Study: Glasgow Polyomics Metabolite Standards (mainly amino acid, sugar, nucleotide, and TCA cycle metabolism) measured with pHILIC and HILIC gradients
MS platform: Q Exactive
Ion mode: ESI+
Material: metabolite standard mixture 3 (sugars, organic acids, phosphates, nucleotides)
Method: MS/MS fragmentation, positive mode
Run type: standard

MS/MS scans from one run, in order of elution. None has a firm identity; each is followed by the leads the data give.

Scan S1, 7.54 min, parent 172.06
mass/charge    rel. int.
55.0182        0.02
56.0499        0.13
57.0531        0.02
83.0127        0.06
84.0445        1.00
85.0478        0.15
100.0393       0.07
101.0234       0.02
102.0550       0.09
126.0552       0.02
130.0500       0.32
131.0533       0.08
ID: Small ions: 130.0500 C5H8NO3+, 102.0550 C4H8NO2+, 100.0393 C4H6NO2+, 84.0445 C4H6NO+, 83.0127 C4H3O2+, 56.0499 C3H6N+. Formula: undetermined. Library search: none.

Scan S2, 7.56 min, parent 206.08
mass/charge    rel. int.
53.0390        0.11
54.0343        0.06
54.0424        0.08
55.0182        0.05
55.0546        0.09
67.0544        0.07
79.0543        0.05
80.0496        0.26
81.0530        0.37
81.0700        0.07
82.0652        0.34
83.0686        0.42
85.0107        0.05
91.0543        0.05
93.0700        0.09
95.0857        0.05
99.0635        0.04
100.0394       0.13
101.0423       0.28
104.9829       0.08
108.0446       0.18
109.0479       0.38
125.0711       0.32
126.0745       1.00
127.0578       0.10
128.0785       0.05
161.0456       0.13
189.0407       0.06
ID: Small ions: 161.0456 C7H5N4O+, 125.0711 C6H9N2O+, 108.0446 C6H6NO+, 100.0394 C4H6NO2+, 95.0857 C7H11+, 93.0700 C7H9+, 82.0652 C5H8N+, 81.0700 C6H9+, 80.0496 C5H6N+, 79.0543 C6H7+, 67.0544 C5H7+, 55.0546 C4H7+, 55.0182 C3H3O+, 54.0343 C3H4N+, 53.0390 C4H5+. Formula: undetermined. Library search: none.

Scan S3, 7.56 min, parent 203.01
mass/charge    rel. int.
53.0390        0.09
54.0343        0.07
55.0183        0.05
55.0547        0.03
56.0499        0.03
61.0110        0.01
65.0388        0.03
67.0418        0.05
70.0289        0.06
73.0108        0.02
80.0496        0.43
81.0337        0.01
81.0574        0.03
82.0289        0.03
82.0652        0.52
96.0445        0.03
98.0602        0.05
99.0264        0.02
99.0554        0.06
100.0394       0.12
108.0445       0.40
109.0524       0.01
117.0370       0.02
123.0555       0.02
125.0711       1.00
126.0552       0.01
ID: Small ions: 55.0183 C3H3O+, 53.0390 C4H5+. Formula: undetermined. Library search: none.

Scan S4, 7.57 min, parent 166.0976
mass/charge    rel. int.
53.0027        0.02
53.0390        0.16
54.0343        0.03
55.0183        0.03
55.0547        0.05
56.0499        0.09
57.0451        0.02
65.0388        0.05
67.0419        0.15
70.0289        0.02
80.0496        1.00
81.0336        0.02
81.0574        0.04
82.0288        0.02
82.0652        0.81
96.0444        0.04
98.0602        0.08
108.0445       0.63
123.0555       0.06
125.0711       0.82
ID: Small ions: 125.0711 C6H9N2O+, 123.0555 C6H7N2O+, 108.0445 C6H6NO+, 98.0602 C5H8NO+, 82.0652 C5H8N+, 80.0496 C5H6N+, 56.0499 C3H6N+, 53.0390 C4H5+. Formula: undetermined. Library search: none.

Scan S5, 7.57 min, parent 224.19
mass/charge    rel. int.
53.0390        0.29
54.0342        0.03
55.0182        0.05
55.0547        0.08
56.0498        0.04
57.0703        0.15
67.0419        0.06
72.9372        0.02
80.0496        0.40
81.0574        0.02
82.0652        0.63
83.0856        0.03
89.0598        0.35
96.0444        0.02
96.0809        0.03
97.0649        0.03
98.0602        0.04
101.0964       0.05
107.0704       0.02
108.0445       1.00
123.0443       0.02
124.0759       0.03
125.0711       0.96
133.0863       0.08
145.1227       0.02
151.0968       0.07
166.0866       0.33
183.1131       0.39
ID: Formula: undetermined. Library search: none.

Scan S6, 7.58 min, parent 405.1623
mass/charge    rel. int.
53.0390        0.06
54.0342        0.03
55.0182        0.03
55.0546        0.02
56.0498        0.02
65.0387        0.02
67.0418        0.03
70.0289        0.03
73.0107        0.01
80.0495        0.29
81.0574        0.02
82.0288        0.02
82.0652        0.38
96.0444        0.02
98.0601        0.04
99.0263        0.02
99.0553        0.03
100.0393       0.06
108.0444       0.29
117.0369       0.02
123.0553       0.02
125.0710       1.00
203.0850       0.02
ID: Small ions: 125.0710 C6H9N2O+, 108.0444 C6H6NO+, 100.0393 C4H6NO2+, 82.0652 C5H8N+, 80.0495 C5H6N+, 53.0390 C4H5+. Formula: undetermined. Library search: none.

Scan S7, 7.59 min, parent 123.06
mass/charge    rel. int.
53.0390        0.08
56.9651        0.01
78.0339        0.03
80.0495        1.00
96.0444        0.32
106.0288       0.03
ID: Formula: undetermined. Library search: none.

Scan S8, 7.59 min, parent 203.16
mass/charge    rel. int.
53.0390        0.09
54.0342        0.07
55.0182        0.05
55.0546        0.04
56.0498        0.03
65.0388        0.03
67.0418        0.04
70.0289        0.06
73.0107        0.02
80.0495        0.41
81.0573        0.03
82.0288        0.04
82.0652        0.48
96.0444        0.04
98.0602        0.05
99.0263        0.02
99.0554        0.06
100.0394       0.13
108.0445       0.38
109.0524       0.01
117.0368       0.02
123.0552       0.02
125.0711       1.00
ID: Formula: undetermined. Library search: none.

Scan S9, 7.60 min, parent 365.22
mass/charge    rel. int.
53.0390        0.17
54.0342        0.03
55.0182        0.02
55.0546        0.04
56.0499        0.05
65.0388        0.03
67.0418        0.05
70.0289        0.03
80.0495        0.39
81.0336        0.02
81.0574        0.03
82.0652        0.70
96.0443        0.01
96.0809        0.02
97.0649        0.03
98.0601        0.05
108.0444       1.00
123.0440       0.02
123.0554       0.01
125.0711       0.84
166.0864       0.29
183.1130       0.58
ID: Possibly a dimer of the ion at 183.1130. Small ions: 166.0864 C9H12NO2+, 125.0711 C6H9N2O+, 108.0444 C6H6NO+, 82.0652 C5H8N+, 80.0495 C5H6N+, 53.0390 C4H5+. Formula: undetermined. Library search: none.

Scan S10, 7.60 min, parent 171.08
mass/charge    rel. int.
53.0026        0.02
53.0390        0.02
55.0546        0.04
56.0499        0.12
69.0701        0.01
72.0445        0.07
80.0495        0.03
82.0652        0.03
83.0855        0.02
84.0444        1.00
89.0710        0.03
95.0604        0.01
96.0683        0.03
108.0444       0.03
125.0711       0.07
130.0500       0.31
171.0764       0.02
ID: Formula: undetermined. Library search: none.

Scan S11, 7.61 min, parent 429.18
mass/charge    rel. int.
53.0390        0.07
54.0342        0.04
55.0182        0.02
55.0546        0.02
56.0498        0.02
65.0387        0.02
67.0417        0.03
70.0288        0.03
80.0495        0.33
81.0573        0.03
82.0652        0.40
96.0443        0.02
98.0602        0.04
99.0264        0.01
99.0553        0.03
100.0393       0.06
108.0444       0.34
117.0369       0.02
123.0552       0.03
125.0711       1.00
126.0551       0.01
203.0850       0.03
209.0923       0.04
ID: Small ions: 125.0711 C6H9N2O+, 108.0444 C6H6NO+, 100.0393 C4H6NO2+, 82.0652 C5H8N+, 80.0495 C5H6N+, 53.0390 C4H5+. Formula: undetermined. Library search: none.

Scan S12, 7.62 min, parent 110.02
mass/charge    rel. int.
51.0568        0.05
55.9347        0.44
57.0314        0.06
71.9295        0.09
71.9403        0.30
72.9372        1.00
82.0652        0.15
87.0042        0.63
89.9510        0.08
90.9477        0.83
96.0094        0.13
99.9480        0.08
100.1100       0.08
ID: Reads as inorganic or metal-containing ion. (p = 0.80)

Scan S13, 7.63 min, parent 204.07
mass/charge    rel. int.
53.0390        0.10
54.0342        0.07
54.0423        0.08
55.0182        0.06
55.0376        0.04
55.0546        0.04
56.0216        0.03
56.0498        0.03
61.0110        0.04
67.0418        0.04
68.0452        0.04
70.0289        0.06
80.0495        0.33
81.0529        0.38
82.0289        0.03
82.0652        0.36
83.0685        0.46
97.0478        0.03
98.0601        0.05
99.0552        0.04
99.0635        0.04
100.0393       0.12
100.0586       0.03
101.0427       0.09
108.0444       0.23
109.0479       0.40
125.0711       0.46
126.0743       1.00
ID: Small ions: 100.0393 C4H6NO2+, 98.0601 C5H8NO+, 82.0652 C5H8N+, 80.0495 C5H6N+, 70.0289 C3H4NO+, 55.0182 C3H3O+, 54.0342 C3H4N+, 53.0390 C4H5+. Formula: undetermined. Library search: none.

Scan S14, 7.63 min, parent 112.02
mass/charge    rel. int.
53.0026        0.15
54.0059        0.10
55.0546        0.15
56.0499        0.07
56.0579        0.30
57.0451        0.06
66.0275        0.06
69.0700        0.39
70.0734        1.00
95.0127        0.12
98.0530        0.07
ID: Formula: undetermined. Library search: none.

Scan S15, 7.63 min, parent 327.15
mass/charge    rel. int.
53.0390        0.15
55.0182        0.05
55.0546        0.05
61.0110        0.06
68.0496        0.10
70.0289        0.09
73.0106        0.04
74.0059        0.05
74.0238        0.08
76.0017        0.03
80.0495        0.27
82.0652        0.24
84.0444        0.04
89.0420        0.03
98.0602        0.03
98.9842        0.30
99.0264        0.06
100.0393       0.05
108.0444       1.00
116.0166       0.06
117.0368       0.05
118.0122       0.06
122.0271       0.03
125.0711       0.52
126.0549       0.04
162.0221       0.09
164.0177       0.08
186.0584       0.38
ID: Small ions: 125.0711 C6H9N2O+, 108.0444 C6H6NO+, 82.0652 C5H8N+, 80.0495 C5H6N+, 74.0238 C2H4NO2+, 70.0289 C3H4NO+, 68.0496 C4H6N+, 55.0546 C4H7+, 53.0390 C4H5+. Formula: undetermined. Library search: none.

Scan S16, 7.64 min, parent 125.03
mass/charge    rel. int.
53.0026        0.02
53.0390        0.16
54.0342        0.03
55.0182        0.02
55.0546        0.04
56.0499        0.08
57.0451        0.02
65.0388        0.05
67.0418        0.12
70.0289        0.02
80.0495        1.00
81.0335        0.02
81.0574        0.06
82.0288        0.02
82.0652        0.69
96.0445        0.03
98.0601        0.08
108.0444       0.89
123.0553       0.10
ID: Small ions: 80.0495 C5H6N+, 53.0390 C4H5+. Formula: undetermined. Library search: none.

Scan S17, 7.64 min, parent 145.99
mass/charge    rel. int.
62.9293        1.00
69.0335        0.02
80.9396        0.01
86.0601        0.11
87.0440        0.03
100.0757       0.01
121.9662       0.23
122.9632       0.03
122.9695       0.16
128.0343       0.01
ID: Reads as inorganic or metal-containing ion. (p = 0.80)

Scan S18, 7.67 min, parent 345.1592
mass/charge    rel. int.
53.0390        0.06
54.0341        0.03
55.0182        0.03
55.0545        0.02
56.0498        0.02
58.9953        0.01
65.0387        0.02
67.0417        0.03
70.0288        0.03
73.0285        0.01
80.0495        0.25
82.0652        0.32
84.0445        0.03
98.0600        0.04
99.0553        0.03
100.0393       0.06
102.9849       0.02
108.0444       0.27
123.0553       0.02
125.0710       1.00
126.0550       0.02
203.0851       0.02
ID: Small ions: 125.0710 C6H9N2O+, 108.0444 C6H6NO+, 100.0393 C4H6NO2+, 82.0652 C5H8N+, 80.0495 C5H6N+, 53.0390 C4H5+. Formula: undetermined. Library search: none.

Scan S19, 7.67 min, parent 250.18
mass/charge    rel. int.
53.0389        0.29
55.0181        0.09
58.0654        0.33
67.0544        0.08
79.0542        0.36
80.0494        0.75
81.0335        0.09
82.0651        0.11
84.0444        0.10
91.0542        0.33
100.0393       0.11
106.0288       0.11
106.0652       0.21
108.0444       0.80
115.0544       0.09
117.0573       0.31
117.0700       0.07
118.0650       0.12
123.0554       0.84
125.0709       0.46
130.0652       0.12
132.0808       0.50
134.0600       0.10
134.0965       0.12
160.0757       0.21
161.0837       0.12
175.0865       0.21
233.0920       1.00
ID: Small ions: 134.0965 C9H12N+, 132.0808 C9H10N+, 118.0650 C8H8N+, 117.0700 C9H9+, 108.0444 C6H6NO+, 106.0652 C7H8N+, 100.0393 C4H6NO2+, 91.0542 C7H7+, 84.0444 C4H6NO+, 82.0651 C5H8N+, 81.0335 C5H5O+, 80.0494 C5H6N+, 79.0542 C6H7+, 67.0544 C5H7+, 58.0654 C3H8N+, 55.0181 C3H3O+, 53.0389 C4H5+. Formula: undetermined. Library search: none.
